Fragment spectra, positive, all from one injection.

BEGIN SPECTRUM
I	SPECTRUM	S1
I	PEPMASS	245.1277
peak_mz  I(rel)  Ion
98.062  12
104.059  26
106.134  6
120.081  50  C8H10N+ loss of C6H7NO2
154.076  51
154.145  6
161.116  22
170.089  16
172.111  115  C12H14N+ loss of C2H3NO2
175.054  13
197.124  10
199.088  19  C12H11N2O+ loss of C2H6O
217.127  49
218.147  17
242.283  20
245.126  999  C14H17N2O2+ precursor
END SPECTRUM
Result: [M+H]+ of C14H16N2O2; a weak lead is cyclo(L-Phe-D-Pro), O=C1NC(Cc2ccccc2)C(=O)N2CCCC12 or something close to it. Estimated probability 0.60. Retention time: 164 s.
Chance of each structure for C14H16N2O2 [M+H]+: cyclo(L-Phe-D-Pro), O=C1NC(Cc2ccccc2)C(=O)N2CCCC12: 0.39 | 3-benzyl-1-prop-2-enylpiperazine-2,5-dione, C=CCN1CC(=O)NC(Cc2ccccc2)C1=O: 0.04 | 3-benzyl-1-cyclopropylpiperazine-2,5-dione, O=C1CN(C2CC2)C(=O)C(Cc2ccccc2)N1: 0.03 | not listed: 0.54

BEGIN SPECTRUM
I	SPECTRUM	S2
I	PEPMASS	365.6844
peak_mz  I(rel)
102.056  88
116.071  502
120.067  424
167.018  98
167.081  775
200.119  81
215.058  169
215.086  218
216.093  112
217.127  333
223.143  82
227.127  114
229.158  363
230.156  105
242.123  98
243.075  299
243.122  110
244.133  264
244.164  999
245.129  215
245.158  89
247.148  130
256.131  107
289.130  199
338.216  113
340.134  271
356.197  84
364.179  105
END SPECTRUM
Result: Low-mass fragments fit 116.071 C5H10NO2+, 102.056 C4H8NO2+. Retention time: 175 s.

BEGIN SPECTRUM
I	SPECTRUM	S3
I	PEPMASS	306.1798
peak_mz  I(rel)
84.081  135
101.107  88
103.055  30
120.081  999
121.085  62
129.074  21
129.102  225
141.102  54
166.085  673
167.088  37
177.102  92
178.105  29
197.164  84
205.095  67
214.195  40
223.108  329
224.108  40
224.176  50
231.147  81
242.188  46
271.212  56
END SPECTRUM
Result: Tentative formulas, best first: C16H24N3O3+, score 0.52. If C16H24N3O3+: assigned ions: 231.147 C14H19N2O+, 224.176 C12H22N3O+, 223.108 C11H15N2O3+, 205.095 C11H13N2O2+, 197.164 C11H21N2O+, 177.102 C10H13N2O+, 166.085 C9H12NO2+, 141.102 C7H13N2O+, 129.102 C6H13N2O+, 120.081 C8H10N+, 101.107 C5H13N2+, 84.081 C5H10N+. Retention time: 181 s.

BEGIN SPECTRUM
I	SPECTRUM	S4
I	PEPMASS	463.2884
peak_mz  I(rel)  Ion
86.095  654  C5H12N+
116.069  352
118.085  667  C5H12NO2+
129.096  181
147.078  354
148.061  225  C5H10NO4+
201.107  195
205.103  174  C16H13+
211.141  252
217.135  214  C13H17N2O+
223.164  217
226.120  869
227.103  459
228.139  252  C15H18NO+
228.174  502
229.156  999
231.172  920
261.172  174
263.148  358
296.228  181  C14H31N3NaO2+ loss of C8H9NO3
300.127  199
316.152  183  C16H23NNaO4+ loss of C6H17N3O
318.123  185
339.193  413
348.193  223
430.251  177
454.285  201
461.266  179
END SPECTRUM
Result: Best ion formula, uncertain: C22H40N4NaO5+. This ion alone may not settle the call. Estimated probability 0.63. Retention time: 179 s.

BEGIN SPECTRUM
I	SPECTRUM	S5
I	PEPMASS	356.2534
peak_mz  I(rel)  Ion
86.097  116  C5H12N+
98.100  98
154.159  128  C10H20N+
177.070  66  C14H9+ loss of C4H25N3O4
180.116  70
181.119  88  C6H17N2O4+ loss of C12H17N
183.150  73  C10H19N2O+ loss of C8H15NO3
185.158  84
191.112  66
211.177  135
219.093  129
220.055  88
222.125  72
227.055  68
229.148  253
230.153  135  C15H20NO+ loss of C3H14N2O3
237.117  162
239.165  192  C14H23O3+ loss of C4H11N3O
243.171  337
244.100  124
244.189  73  C13H26NO3+ loss of C5H8N2O
245.156  65
249.112  83
251.177  73  C14H23N2O2+ loss of C4H11NO2
260.080  68
316.136  86
354.176  101
356.253  999  C18H34N3O4+ precursor
END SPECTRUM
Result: Ion C18H34N3O4+, likely [M+H]+ of C18H33N3O4; structure open. Class: Carboxylic acids and derivatives. A better scan would help confirm this. Estimated probability 0.72. Retention time: 199 s.

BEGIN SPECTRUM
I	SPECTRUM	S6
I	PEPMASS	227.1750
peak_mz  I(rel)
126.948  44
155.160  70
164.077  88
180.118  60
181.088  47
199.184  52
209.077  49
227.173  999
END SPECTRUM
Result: Ion formula C12H23N2O2+; adduct and structure open. A better scan would help confirm this. Retention time: 201 s.

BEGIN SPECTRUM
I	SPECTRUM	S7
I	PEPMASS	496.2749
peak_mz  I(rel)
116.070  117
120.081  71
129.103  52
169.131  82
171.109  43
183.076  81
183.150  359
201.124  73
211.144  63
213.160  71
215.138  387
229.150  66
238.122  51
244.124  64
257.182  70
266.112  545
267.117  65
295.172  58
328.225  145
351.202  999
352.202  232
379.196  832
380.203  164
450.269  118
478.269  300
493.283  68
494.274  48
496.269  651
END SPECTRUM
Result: Losses from the precursor: CH2O2 to 450.269. Low-mass fragments fit 116.070 C5H10NO2+. Retention time: 171 s.

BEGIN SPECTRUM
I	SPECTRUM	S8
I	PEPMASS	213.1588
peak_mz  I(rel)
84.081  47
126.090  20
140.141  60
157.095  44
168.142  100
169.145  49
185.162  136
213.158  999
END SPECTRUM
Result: Ion C11H21N2O2+, likely [M+H]+ of C11H20N2O2; structure open. Retention time: 178 s.

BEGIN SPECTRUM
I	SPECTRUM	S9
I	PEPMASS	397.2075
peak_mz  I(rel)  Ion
86.097  109  C5H12N+
101.070  114  C4H9N2O+
112.112  93  C7H14N+
116.070  213  C5H10NO2+
127.084  73
129.109  90
173.130  234  C8H17N2O2+
183.147  194
185.127  842  C9H17N2O2+
201.114  74
212.139  112  C10H18N3O2+ loss of C8H11NO4
215.060  81
215.137  371  C10H19N2O3+ loss of C8H10N2O3
226.119  118  C10H16N3O3+ loss of C8H13NO3
229.125  93
229.154  999  C11H21N2O3+ loss of C7H8N2O3
237.130  110  C10H21O6+ loss of C8H8N4
238.124  86  C16H16NO+ loss of C2H13N3O5
244.124  107
253.118  88  C12H17N2O4+ loss of C6H12N2O2
266.110  217  C12H16N3O4+ loss of C6H13NO2
283.056  79
284.195  794  C14H26N3O3+ loss of C4H3NO3
289.137  80  C12H21N2O6+ loss of C6H8N2
351.205  425  C17H27N4O4+ loss of CH2O2
378.153  81
379.205  186
397.204  210  C18H29N4O6+ precursor
END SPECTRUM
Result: Ion C18H29N4O6+, likely [M+H]+ of C18H28N4O6; structure open. A better scan would help confirm this. Estimated probability 0.77. Retention time: 151 s.

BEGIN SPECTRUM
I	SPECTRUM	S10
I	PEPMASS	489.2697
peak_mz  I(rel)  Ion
116.069  53  C5H10NO2+
136.075  54  C8H10NO+
137.078  10
183.148  124  C10H19N2O+
184.151  10
185.163  8
201.121  8  C9H17N2O3+
211.143  199  C11H19N2O2+
212.147  21
213.124  9  C10H17N2O3+
215.140  19  C10H19N2O3+
233.128  141  C13H17N2O2+
234.129  31
244.132  9  C15H18NO2+
261.122  114  C14H17N2O3+
262.124  23
263.138  144  C14H19N2O3+
264.143  21
277.117  10
279.131  135
280.136  17
358.179  7
374.206  103  C20H28N3O4+ loss of C5H9NO2
375.208  21
376.186  53
377.195  7
487.272  9
489.269  999  C25H37N4O6+ precursor
END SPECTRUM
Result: [M+H]+ of C25H36N4O6; a weak lead is CC(C)CC(N)C(=O)N1CCCC1C(=O)NC(Cc1ccc(O)cc1)C(=O)N1CCCC1C(=O)O or something close to it. Class: Polypeptides. Estimated probability 0.52. Retention time: 155 s.
Chance of each structure for C25H36N4O6 [M+H]+: CC(C)CC(N)C(=O)N1CCCC1C(=O)NC(Cc1ccc(O)cc1)C(=O)N1CCCC1C(=O)O: 0.12 | not listed: 0.88

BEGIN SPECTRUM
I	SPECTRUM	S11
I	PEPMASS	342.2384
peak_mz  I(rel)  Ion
110.069  19
114.058  15
116.073  16
129.097  15
142.105  14
155.082  17
173.135  20
181.098  27  C9H13N2O2+ loss of C8H19NO2
181.133  14
183.148  207  C10H19N2O+ loss of C7H13NO3
186.124  16
199.183  66
209.071  25
209.094  17
210.096  18
211.142  191  C11H19N2O2+ loss of C6H13NO2
212.152  22
215.138  23
226.193  18
227.172  72
229.152  647  C11H21N2O3+ loss of C6H11NO
230.156  60
232.128  15
243.130  20
246.126  14
285.137  14
310.166  16
342.238  999  C17H32N3O4+ precursor
END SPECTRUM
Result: [M+H]+ of C17H31N3O4; probably diprotin A, CCC(C)C(N)C(=O)N1CCCC1C(=O)NC(C(=O)O)C(C)CC or a near isomer. Estimated probability 0.90. Retention time: 153 s.
Chance of each structure for C17H31N3O4 [M+H]+: diprotin A, CCC(C)C(N)C(=O)N1CCCC1C(=O)NC(C(=O)O)C(C)CC: 0.38 | Ile-Pro-Leu, CCC(C)C(N)C(=O)N1CCCC1C(=O)NC(CC(C)C)C(=O)O: 0.06 | Leu-Pro-Ile, CCC(C)C(NC(=O)C1CCCN1C(=O)C(N)CC(C)C)C(=O)O: 0.05 | not listed: 0.51

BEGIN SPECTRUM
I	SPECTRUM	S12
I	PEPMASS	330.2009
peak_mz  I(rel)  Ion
112.115  25
116.072  166  C5H10NO2+
118.088  59
128.107  492  C7H14NO+
129.107  58
139.120  71
153.106  29
169.135  26
171.115  67  C8H15N2O2+ loss of C7H13NO3
175.110  97
176.115  27
185.129  105  C9H17N2O2+ loss of C6H11NO3
195.111  411  C10H15N2O2+ loss of C5H13NO3
196.114  51
201.119  29
213.124  491  C10H17N2O3+ loss of C5H11NO2
213.159  34  C11H21N2O2+ loss of C4H7NO3
215.141  33
217.116  332  C9H17N2O4+ loss of C6H11NO
225.100  68
229.153  138  C11H21N2O3+ loss of C4H7NO2
245.106  40
268.158  27
279.137  25
284.193  113
312.187  73
328.222  91
330.202  999  C15H28N3O5+ precursor
END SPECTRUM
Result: Best ion formula, uncertain: C15H28N3O5+. Estimated probability 0.77. Retention time: 158 s.

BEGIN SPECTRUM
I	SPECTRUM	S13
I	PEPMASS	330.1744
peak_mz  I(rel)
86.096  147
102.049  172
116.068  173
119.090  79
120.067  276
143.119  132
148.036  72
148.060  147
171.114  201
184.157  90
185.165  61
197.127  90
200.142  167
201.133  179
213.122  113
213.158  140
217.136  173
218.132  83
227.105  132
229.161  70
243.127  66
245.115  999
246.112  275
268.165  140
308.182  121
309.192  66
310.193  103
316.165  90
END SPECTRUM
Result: Losses from the precursor: C5H7NO3 to 201.133. Low-mass fragments fit 143.119 C7H15N2O+, 86.096 C5H12N+. Retention time: 165 s.

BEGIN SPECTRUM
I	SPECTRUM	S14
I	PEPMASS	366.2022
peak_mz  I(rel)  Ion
102.054  190  C4H8NO2+
110.071  379  C5H8N3+
120.057  174
120.085  252
129.101  358  C6H13N2O+
166.088  652  C9H12NO2+
167.030  184
167.084  259  C13H11+ loss of C5H17N3O5
173.130  314  C8H17N2O2+ loss of C10H11NO3
183.146  331
187.107  201  C8H15N2O3+ loss of C10H13NO2
199.073  182  C8H11N2O4+ loss of C10H17NO
201.126  999  C14H17O+ loss of C4H11N3O4
202.123  194  C13H16NO+ loss of C5H12N2O4
216.096  178  C8H14N3O4+ loss of C10H14O
217.091  161
221.130  254
222.081  157
227.139  163  C11H19N2O3+ loss of C7H9NO2
229.150  180
244.166  596  C11H22N3O3+ loss of C7H6O2
249.120  172  C13H17N2O3+ loss of C5H11NO2
251.152  192
253.119  753  C12H17N2O4+ loss of C6H11NO
256.149  168
284.117  199
311.095  155
366.202  871  C18H28N3O5+ precursor
END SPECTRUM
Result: [M+H]+ of C18H27N3O5; a weak lead is Leu-Ser-Phe, CC(C)CC(N)C(=O)NC(CO)C(=O)NC(Cc1ccccc1)C(=O)O or something close to it. Class: Polypeptides. A better scan would help confirm this. Estimated probability 0.52. Retention time: 147 s.
Chance of each structure for C18H27N3O5 [M+H]+: Leu-Ser-Phe, CC(C)CC(N)C(=O)NC(CO)C(=O)NC(Cc1ccccc1)C(=O)O: 0.29 | Ile-Ser-Phe, CCC(C)C(N)C(=O)NC(CO)C(=O)NC(Cc1ccccc1)C(=O)O: 0.09 | not listed: 0.62

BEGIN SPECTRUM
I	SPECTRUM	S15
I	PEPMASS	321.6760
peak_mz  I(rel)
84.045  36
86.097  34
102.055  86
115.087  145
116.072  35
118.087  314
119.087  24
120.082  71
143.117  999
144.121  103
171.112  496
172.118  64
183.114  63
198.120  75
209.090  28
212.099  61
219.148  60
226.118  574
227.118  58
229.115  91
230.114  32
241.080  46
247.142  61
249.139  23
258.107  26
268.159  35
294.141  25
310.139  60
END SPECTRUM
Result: Low-mass fragments fit 118.087 C5H12NO2+, 115.087 C5H11N2O+, 102.055 C4H8NO2+. Retention time: 150 s.

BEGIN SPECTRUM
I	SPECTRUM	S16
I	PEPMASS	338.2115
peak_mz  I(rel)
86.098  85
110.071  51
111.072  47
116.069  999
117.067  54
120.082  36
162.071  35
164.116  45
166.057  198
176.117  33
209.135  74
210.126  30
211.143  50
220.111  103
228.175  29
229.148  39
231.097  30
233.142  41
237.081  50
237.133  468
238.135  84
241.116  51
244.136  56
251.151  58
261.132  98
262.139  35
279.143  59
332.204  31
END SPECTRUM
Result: Low-mass fragments fit 116.069 C5H10NO2+, 86.098 C5H12N+. Retention time: 179 s.

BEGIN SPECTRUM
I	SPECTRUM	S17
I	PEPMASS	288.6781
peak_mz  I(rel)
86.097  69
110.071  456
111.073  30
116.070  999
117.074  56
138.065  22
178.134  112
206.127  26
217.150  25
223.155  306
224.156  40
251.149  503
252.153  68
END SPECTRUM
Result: Low-mass fragments fit 86.097 C5H12N+. Retention time: 155 s.

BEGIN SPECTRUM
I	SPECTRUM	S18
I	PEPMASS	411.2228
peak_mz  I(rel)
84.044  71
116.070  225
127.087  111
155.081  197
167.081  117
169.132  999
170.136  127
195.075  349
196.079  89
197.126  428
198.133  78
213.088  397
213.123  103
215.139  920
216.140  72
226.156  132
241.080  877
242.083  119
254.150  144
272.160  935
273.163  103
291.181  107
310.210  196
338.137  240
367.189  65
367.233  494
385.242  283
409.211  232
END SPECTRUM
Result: Losses from the precursor: CO2 to 367.233. Low-mass fragments fit 116.070 C5H10NO2+. Retention time: 194 s.

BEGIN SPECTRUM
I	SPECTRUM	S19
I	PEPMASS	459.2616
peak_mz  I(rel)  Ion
86.094  36
102.054  36
104.049  45  C7H6N+
116.067  45
169.135  96  C9H17N2O+
171.115  49  C13H15+
181.097  68  C9H13N2O2+
183.148  189  C10H19N2O+
197.093  40  C9H13N2O3+
197.129  152  C10H17N2O2+
201.112  76
211.140  101  C6H19N4O4+
215.140  132  C10H19N2O3+
216.137  41  C14H18NO+
229.097  122  C13H13N2O2+
229.154  331  C11H21N2O3+
230.103  43
230.159  97
231.166  69
263.138  244  C14H19N2O3+ loss of C10H16N2O2
264.136  42
326.132  36
328.220  103  C16H30N3O4+ loss of C8H5NO
342.185  67
360.189  160  C19H26N3O4+ loss of C5H9NO
421.236  36
457.268  41
459.261  999  C24H35N4O5+ precursor
END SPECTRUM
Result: Ion C24H35N4O5+, likely [M+H]+ of C24H34N4O5; structure open. A better scan would help confirm this. Estimated probability 0.72. Retention time: 167 s.

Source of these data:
Sample origin: Staphylococcus epidermidis
Mass spectrometer: maXis
Preparation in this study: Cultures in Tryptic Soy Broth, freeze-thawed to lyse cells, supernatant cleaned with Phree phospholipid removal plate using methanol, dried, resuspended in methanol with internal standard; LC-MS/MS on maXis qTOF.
Medium: Tryptic Soy Broth
Material: bacterial culture supernatant extract
Setting: healthy human skin isolate
Extract: methanol
Data set: Staphylococcus healthy skin isolates
